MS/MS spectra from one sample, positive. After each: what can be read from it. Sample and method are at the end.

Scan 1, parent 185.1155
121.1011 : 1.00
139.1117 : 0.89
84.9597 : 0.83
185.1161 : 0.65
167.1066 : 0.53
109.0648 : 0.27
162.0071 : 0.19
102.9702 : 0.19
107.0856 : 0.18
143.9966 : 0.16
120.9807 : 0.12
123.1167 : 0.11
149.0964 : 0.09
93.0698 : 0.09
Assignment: Low-mass fragments fit 139.1117 C9H15O+, 123.1167 C9H15+, 121.1011 C9H13+, 109.0648 C7H9O+, 107.0856 C8H11+, 93.0698 C7H9+. Retention time: 2.4 min.

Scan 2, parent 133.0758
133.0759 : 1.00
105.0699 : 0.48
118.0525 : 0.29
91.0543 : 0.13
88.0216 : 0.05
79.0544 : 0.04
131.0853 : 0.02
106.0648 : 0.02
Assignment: Peaks explained: 106.0648 C7H8N+, 91.0543 C7H7+, 79.0544 C6H7+. Composition C8H9N2+; not identified further. Retention time: 2.9 min.

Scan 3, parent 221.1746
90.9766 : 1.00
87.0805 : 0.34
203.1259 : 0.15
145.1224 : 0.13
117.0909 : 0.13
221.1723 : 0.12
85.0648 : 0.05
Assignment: Fragment formulas: 145.1224 C8H17O2+, 117.0909 C6H13O2+, 87.0805 C5H11O+. C11H25O4+; most likely C11H24O4 as [M+H]+. No structure assigned. Retention time: 2.6 min.

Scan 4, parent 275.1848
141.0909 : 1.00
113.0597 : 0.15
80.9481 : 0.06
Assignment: Peaks explained: 141.0909 C8H13O2+, 113.0597 C6H9O2+. Tentative composition C14H27O5+. (p = 0.53). Retention time: 3.9 min.

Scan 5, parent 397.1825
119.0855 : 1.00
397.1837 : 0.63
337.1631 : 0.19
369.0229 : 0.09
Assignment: Tentative composition C18H30NaO8+. (p = 0.68). Retention time: 5.4 min.

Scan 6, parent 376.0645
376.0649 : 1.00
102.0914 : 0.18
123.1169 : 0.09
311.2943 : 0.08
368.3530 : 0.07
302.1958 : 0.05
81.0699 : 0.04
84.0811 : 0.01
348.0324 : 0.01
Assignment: C16H19NNaO4S2+; most likely C16H19NO4S2 as [M+Na]+. No structure assigned. Class: Benzene and substituted derivatives. Another ion of the same compound would help confirm this. (p = 0.90). Retention time: 5.0 min.

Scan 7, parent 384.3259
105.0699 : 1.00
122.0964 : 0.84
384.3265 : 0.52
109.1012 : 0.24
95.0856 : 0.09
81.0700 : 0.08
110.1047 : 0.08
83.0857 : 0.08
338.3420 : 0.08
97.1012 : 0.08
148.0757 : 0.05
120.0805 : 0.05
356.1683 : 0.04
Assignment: Peaks explained: 122.0964 C8H12N+, 109.1012 C8H13+, 105.0699 C8H9+, 95.0856 C7H11+, 83.0857 C6H11+, 81.0700 C6H9+. C26H42NO+; most likely C26H41NO as [M+H]+. No structure assigned. Class: Fatty Acyls. (p = 0.74). Retention time: 6.9 min.

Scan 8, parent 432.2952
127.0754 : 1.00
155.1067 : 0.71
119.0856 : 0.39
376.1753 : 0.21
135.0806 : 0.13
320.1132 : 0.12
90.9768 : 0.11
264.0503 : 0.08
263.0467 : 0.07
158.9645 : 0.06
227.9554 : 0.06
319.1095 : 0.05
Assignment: Fragment formulas: 155.1067 C9H15O2+, 135.0806 C9H11O+, 127.0754 C7H11O2+, 119.0856 C9H11+. Tentative composition C22H42NO7+. (p = 0.70). Retention time: 6.0 min.

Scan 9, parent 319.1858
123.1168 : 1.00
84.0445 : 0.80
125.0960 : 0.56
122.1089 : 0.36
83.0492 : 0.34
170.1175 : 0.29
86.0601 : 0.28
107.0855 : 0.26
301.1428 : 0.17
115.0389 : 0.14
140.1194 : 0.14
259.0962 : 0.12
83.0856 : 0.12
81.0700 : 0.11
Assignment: Candidate ion formulas, none certain: C14H27N2O6+ 0.87; C15H31N2OS2+ 0.11. The first would be C14H26N2O6 as [M+H]+. If C14H27N2O6+: fragments: 125.0960 C8H13O+, 123.1168 C9H15+, 84.0445 C4H6NO+. Retention time: 4.5 min.

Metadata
Sample origin: Homo sapiens
Mass spectrometer: Q Exactive
This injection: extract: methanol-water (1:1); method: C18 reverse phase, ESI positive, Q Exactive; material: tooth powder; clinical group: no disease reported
Title: phase2 1000 teeth
Tags: Teeth, Stains
MassIVE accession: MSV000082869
